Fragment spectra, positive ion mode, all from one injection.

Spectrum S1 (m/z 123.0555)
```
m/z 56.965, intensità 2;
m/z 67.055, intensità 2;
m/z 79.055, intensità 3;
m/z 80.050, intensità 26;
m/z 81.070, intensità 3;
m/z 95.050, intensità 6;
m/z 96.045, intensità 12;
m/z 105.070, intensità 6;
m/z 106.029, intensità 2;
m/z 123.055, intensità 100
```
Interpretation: Tentatively Nicotinamide, NC(=O)c1cccnc1 or a related isomer (C6H6N2O, [M+H]+). Class: Pyridines and derivatives. Estimated probability 0.66. tR 13 s.
Annotated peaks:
  m/z 67.055 C5H7+
  m/z 80.050 C5H6N+
  m/z 96.045 C5H6NO+
  m/z 106.029 C6H4NO+
  m/z 123.055 precursor
Chance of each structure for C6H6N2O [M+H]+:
  Nicotinamide, NC(=O)c1cccnc1 (0.44)
  none of these (0.56)

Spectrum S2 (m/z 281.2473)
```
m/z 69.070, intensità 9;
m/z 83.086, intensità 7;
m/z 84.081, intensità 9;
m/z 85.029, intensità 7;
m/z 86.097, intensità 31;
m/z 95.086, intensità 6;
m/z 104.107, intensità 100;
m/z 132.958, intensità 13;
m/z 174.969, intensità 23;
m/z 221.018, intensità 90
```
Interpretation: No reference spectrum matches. Formula: undetermined. Fragments with one fitting formula: 95.086 C7H11+, 85.029 C4H5O2+, 83.086 C6H11+, 69.070 C5H9+. tR 14 s.

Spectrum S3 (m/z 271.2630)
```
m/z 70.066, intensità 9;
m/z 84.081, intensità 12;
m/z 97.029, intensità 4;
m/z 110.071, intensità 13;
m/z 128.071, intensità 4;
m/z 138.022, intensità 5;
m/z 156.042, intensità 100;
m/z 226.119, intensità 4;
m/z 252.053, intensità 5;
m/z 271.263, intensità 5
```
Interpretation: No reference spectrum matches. Formula: undetermined. Fragments with one fitting formula: 70.066 C4H8N+. tR 14 s.

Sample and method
Organism: Mus musculus
MS platform: Q Exactive Plus
Preparation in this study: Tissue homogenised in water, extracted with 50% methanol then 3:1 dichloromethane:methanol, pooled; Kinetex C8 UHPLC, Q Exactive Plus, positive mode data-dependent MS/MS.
This injection: health: acute Chagas disease; material: liver; time: 17 days after infection; method: C8 column, positive mode, Q Exactive Plus; treatment: infected, vehicle (water); strain: C3H/HeJ
Dataset: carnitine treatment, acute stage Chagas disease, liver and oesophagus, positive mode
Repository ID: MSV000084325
